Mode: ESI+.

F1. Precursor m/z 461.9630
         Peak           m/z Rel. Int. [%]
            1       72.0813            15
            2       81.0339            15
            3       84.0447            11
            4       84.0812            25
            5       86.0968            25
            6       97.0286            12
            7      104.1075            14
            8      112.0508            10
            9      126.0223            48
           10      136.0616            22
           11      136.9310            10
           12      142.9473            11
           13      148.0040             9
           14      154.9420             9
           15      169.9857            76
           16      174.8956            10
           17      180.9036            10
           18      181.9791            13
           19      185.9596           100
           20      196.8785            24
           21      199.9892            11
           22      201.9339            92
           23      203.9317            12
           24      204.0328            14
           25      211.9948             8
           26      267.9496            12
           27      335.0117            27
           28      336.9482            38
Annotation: Low-mass fragments fit 112.0508 C4H6N3O+, 104.1075 C5H14NO+, 86.0968 C5H12N+, 84.0812 C5H10N+, 84.0447 C4H6NO+, 81.0339 C5H5O+, 72.0813 C4H10N+. Commonly read as 86.0968 (leucine or isoleucine immonium), 84.0812 (lysine or pipecolate immonium), though other structures fit. Observed at 0.4 min.

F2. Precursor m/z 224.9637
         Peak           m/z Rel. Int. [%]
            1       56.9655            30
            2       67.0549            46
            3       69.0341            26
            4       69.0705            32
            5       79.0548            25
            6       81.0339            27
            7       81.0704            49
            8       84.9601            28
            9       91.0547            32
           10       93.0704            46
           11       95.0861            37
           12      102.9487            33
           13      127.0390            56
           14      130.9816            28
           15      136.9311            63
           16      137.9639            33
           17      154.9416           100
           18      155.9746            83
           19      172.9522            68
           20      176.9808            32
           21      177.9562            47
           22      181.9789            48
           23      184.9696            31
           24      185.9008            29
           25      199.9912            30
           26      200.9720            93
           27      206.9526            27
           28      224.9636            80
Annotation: Likely inorganic or metal-containing ion. Confidence 0.80. Observed at 0.9 min.

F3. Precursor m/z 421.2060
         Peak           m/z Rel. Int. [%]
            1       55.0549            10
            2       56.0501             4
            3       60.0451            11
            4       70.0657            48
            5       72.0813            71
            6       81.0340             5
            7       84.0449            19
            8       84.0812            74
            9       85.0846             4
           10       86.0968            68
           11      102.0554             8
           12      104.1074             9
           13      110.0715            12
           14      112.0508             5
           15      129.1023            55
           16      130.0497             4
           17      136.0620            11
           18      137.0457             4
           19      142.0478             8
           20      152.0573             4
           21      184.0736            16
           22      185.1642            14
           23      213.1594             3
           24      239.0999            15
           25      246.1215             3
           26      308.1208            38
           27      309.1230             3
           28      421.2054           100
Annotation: Low-mass fragments fit 130.0497 C5H8NO3+, 112.0508 C4H6N3O+, 110.0715 C5H8N3+, 104.1074 C5H14NO+, 102.0554 C4H8NO2+, 86.0968 C5H12N+, 84.0812 C5H10N+, 84.0449 C4H6NO+, 81.0340 C5H5O+, 72.0813 C4H10N+, 70.0657 C4H8N+, 60.0451 C2H6NO+, 55.0549 C4H7+. Commonly read as 110.0715 (histidine immonium), 84.0812 (lysine or pipecolate immonium), 84.0449 (glutamate or glutamine fragment), though other structures fit. Observed at 2.0 min.

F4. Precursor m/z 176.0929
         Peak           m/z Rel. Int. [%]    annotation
            1       58.0658            26
            2       68.0501            21 C4H6N+ loss of C4H4N4
            3       81.0452            22 C4H5N2+ loss of C4H5N3
            4       82.0531            30
            5       83.0609            26 C4H7N2+ loss of C4H3N3
            6       88.0220            31
            7       91.0546            45
            8       93.0452            47 C5H5N2+ loss of C3H5N3
            9       95.0608            67 C5H7N2+ loss of C3H3N3
           10      107.0607            21 C6H7N2+ loss of C2H3N3
           11      108.0558            31 C5H6N3+ loss of C3H4N2
           12      109.0763            28 C6H9N2+ loss of C2HN3
           13      110.0717            25 C5H8N3+ loss of C3H2N2
           14      119.0494            46
           15      119.0854            22
           16      120.0557            20 C6H6N3+ loss of C2H4N2
           17      122.0715            33 C6H8N3+ loss of C2H2N2
           18      134.0713           100 C7H8N3+ loss of CH2N2
           19      135.0666            69 C6H7N4+ loss of C2H3N
           20      135.0791            76    C7H9N3+•
           21      136.0745            54    C6H8N4+•
           22      136.0870            83 C7H10N3+ loss of CN2
           23      137.0822            26 C6H9N4+ loss of C2HN
           24      137.0946            19
           25      148.0869            26
           26      149.0818            24 C7H9N4+ loss of HCN
           27      174.1273            22
           28      176.0933            75   precursor
Annotation: Best ion formula, uncertain: C8H10N5+. Confidence 0.50. Observed at 3.7 min.

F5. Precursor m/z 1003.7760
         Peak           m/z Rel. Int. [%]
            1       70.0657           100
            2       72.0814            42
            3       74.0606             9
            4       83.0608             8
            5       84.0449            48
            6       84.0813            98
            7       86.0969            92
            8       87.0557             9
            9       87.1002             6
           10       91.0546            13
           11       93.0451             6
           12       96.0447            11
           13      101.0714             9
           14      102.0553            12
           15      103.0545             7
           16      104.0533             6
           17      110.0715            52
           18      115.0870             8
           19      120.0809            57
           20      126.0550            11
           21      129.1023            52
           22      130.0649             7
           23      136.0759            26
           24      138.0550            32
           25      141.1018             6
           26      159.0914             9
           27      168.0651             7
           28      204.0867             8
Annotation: Low-mass fragments fit 159.0914 C10H11N2+, 130.0649 C9H8N+, 120.0809 C8H10N+, 115.0870 C5H11N2O+, 110.0715 C5H8N3+, 103.0545 C8H7+, 102.0553 C4H8NO2+, 101.0714 C4H9N2O+, 96.0447 C5H6NO+, 93.0451 C5H5N2+, 91.0546 C7H7+, 87.0557 C3H7N2O+, 86.0969 C5H12N+, 84.0813 C5H10N+, 84.0449 C4H6NO+, 83.0608 C4H7N2+, 74.0606 C3H8NO+, 72.0814 C4H10N+, 70.0657 C4H8N+. Commonly read as 120.0809 (phenylalanine immonium), 110.0715 (histidine immonium), 84.0813 (lysine or pipecolate immonium), though other structures fit. Observed at 5.9 min.

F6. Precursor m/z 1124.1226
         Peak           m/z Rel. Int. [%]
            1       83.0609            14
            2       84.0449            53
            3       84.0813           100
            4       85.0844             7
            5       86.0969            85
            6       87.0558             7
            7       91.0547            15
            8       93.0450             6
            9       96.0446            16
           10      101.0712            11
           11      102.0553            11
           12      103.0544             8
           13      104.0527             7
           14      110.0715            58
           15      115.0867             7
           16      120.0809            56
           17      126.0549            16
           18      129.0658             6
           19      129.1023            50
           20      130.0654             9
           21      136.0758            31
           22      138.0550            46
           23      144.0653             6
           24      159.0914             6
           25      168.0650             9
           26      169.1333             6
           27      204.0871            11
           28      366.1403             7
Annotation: Low-mass fragments fit 159.0914 C10H11N2+, 144.0653 C6H10NO3+, 130.0654 C9H8N+, 129.0658 C5H9N2O2+, 120.0809 C8H10N+, 115.0867 C5H11N2O+, 110.0715 C5H8N3+, 103.0544 C8H7+, 102.0553 C4H8NO2+, 101.0712 C4H9N2O+, 96.0446 C5H6NO+, 93.0450 C5H5N2+, 91.0547 C7H7+, 87.0558 C3H7N2O+, 86.0969 C5H12N+, 84.0813 C5H10N+, 84.0449 C4H6NO+, 83.0609 C4H7N2+. Commonly read as 120.0809 (phenylalanine immonium), 110.0715 (histidine immonium), 91.0547 (benzyl or tropylium), though other structures fit. Observed at 6.0 min.

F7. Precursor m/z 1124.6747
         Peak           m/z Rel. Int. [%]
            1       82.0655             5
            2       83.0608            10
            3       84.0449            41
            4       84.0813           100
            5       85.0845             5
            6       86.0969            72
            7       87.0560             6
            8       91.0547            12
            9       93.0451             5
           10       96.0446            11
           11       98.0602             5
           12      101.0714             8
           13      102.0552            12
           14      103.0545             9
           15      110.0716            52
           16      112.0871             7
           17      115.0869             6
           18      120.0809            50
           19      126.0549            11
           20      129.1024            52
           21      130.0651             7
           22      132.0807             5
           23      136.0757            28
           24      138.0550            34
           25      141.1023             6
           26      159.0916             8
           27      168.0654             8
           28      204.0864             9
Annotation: Low-mass fragments fit 159.0916 C10H11N2+, 130.0651 C9H8N+, 120.0809 C8H10N+, 115.0869 C5H11N2O+, 112.0871 C5H10N3+, 110.0716 C5H8N3+, 103.0545 C8H7+, 102.0552 C4H8NO2+, 101.0714 C4H9N2O+, 96.0446 C5H6NO+, 93.0451 C5H5N2+, 91.0547 C7H7+, 87.0560 C3H7N2O+, 86.0969 C5H12N+, 84.0813 C5H10N+, 84.0449 C4H6NO+, 83.0608 C4H7N2+. Commonly read as 120.0809 (phenylalanine immonium), 110.0716 (histidine immonium), 86.0969 (leucine or isoleucine immonium), though other structures fit. Observed at 6.0 min.

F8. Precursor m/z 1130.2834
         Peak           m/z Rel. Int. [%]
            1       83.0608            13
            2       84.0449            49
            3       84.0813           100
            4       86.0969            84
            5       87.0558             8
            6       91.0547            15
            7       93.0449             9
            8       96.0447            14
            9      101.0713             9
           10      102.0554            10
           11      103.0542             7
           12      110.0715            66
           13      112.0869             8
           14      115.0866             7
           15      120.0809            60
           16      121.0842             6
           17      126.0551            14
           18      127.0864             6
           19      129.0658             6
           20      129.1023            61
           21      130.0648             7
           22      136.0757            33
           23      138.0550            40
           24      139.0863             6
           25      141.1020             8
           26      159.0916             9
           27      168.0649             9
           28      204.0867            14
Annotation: Low-mass fragments fit 159.0916 C10H11N2+, 130.0648 C9H8N+, 129.0658 C5H9N2O2+, 120.0809 C8H10N+, 115.0866 C5H11N2O+, 112.0869 C5H10N3+, 110.0715 C5H8N3+, 103.0542 C8H7+, 102.0554 C4H8NO2+, 101.0713 C4H9N2O+, 96.0447 C5H6NO+, 93.0449 C5H5N2+, 91.0547 C7H7+, 87.0558 C3H7N2O+, 86.0969 C5H12N+, 84.0813 C5H10N+, 84.0449 C4H6NO+, 83.0608 C4H7N2+. Commonly read as 120.0809 (phenylalanine immonium), 110.0715 (histidine immonium), 86.0969 (leucine or isoleucine immonium), though other structures fit. Observed at 6.0 min.

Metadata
Species: Mus musculus
MS platform: Q Exactive
Study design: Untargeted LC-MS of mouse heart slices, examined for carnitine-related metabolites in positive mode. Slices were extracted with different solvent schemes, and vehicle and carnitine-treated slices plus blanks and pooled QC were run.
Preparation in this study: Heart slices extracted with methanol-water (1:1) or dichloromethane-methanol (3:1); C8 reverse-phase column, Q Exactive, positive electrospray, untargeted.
Method: C8 column, positive mode, Q Exactive
Material: heart slices
Latitude and longitude as deposited: 35.19 N, 97.44 W
Extract: methanol-water (1:1)
Project: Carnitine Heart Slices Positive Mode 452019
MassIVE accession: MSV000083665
